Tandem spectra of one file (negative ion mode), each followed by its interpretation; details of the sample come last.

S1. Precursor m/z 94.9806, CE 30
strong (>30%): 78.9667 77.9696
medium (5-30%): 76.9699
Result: Likely inorganic or metal-containing ion. RT 8.9 min.

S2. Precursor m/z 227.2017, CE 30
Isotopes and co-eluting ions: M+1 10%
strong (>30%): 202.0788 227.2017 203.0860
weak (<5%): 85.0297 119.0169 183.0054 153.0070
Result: Tentative composition C14H27O2-. Much of the strong signal is not assigned to this ion. RT 8.9 min.

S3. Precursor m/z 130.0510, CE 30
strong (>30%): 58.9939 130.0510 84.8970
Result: The ion is C5H8NO3-. This scan alone may not settle the call. RT 8.9 min.

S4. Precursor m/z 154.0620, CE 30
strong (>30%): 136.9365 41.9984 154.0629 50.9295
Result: Tentative composition C6H8N3O2-. The spectrum may be mixed. RT 8.9 min.

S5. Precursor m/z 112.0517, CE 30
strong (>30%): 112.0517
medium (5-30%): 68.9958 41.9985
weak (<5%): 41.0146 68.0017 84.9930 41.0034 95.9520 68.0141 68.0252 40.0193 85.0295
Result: C4H6N3O-; most likely C4H7N3O as [M-H]-. No structure assigned. RT 8.9 min.

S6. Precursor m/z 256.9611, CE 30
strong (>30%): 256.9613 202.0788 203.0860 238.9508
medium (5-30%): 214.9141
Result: Likely inorganic or metal-containing ion. This scan alone may not settle the call. The spectrum may be mixed. RT 8.9 min.

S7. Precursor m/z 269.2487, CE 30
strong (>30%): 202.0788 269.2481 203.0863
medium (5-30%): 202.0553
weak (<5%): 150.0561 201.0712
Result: Tentative composition C17H33O2-. Much of the strong signal is not assigned to this ion. RT 8.9 min.

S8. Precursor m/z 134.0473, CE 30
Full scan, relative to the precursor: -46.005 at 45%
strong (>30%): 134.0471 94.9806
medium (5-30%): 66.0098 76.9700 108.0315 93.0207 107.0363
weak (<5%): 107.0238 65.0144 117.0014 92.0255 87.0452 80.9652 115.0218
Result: Losses from the precursor: HCN to 107.0363. The ion is C5H4N5-. RT 8.9 min.

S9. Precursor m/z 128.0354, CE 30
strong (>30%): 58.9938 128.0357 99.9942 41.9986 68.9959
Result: Tentative composition C5H6NO3-. Much of the strong signal is not assigned to this ion. RT 8.9 min.

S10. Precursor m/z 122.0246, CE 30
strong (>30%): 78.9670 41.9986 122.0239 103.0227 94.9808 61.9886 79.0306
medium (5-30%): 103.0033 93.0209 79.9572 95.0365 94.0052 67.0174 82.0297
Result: The ion is C6H4NO2-. RT 8.9 min.

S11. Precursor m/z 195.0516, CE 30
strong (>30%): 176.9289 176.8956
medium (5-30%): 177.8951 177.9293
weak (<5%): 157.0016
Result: Tentative composition C6H11O7-. Much of the strong signal is not assigned to this ion. RT 8.9 min.

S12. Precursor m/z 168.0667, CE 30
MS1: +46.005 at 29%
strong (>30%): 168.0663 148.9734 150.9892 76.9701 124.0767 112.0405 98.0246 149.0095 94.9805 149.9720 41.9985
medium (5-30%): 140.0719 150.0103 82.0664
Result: Losses from the precursor: CO to 140.0719, CO2 to 124.0767, C3H2O3 to 82.0664. Tentative composition C8H10NO3-. This scan alone may not settle the call. RT 8.9 min.

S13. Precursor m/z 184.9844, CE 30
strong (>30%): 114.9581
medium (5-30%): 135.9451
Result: Likely inorganic or metal-containing ion. RT 8.9 min.

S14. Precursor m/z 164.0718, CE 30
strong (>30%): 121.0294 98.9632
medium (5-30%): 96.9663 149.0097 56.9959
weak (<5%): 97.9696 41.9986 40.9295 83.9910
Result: C9H10NO2-; most likely C9H11NO2 as [M-H]-. No structure assigned. RT 8.9 min.

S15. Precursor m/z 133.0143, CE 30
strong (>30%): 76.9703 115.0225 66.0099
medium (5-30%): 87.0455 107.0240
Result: The ion is C4H5O5-. This scan alone may not settle the call. RT 8.9 min.

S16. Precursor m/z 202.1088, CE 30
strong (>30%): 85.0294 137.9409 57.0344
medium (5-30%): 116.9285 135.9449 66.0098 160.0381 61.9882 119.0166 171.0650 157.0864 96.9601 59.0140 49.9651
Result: Losses from the precursor: CH3NO to 157.0864. The ion is C9H16NO4-. This scan alone may not settle the call. RT 8.9 min.

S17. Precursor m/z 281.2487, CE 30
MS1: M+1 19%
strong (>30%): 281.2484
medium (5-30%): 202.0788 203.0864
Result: The ion is C18H33O2-. RT 8.9 min.

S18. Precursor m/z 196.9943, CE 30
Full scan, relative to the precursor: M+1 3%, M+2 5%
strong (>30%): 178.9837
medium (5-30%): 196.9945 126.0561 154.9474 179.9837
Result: Losses from the precursor: H2O to 178.9837, C3H6 to 154.9474. Formula candidates: C5H9O4S2-, score 0.43. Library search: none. RT 8.9 min.

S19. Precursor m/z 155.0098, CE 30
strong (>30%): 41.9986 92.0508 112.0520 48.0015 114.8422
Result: C5H3N2O4-; most likely C5H4N2O4 as [M-H]-. No structure assigned. RT 8.9 min.

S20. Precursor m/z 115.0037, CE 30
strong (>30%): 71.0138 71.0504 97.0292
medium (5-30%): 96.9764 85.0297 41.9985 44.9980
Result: Losses from the precursor: CO2 to 71.0138. The ion is C4H3O4-. The spectrum may be mixed. RT 8.9 min.

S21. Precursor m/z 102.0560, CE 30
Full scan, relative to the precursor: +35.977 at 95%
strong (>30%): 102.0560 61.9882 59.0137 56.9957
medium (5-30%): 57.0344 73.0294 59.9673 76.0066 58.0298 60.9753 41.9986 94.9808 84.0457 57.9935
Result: Losses from the precursor: CH3NO to 57.0344. The ion is C4H8NO2-. RT 8.9 min.

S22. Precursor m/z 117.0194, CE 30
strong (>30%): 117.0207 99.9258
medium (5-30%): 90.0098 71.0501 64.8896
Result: The ion is C4H5O4-. The spectrum may be mixed. RT 8.9 min.

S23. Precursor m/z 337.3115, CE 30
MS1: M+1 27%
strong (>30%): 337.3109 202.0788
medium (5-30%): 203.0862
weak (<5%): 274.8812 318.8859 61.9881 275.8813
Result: The ion is C22H41O2-. RT 8.9 min.

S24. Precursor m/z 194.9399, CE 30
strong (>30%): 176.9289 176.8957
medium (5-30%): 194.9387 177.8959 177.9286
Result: Likely inorganic or metal-containing ion. The spectrum may be mixed. RT 8.9 min.

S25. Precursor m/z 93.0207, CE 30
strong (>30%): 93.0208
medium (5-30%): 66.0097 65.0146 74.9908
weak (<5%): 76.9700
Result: Losses from the precursor: HCN to 66.0097. C3HN4-; most likely C3H2N4 as [M-H]-. No structure assigned. The spectrum may be mixed. RT 8.9 min.

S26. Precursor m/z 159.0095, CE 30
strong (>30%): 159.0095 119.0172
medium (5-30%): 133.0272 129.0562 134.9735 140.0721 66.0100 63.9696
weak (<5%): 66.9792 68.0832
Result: Formula: undetermined. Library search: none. The spectrum may be mixed. RT 8.9 min.

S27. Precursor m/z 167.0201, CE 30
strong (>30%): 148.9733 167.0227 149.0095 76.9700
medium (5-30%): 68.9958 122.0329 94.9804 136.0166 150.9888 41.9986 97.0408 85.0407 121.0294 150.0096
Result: Losses from the precursor: H2O to 149.0095. Formula: undetermined. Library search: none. The spectrum may be mixed. RT 8.9 min.

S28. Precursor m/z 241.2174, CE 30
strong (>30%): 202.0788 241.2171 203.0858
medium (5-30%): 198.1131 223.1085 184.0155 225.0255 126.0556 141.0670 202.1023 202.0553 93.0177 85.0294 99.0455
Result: Tentative composition C15H29O2-. Much of the strong signal is not assigned to this ion. The spectrum may be mixed. RT 8.9 min.

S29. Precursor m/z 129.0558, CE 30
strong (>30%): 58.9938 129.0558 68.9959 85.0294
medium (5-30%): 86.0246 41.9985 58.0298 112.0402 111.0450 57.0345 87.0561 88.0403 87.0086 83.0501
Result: The ion is C6H9O3-. The spectrum may be mixed. RT 9.0 min.

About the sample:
MS platform: Thermo Orbitrap Exploris 120
Run type: pooled QC
Sample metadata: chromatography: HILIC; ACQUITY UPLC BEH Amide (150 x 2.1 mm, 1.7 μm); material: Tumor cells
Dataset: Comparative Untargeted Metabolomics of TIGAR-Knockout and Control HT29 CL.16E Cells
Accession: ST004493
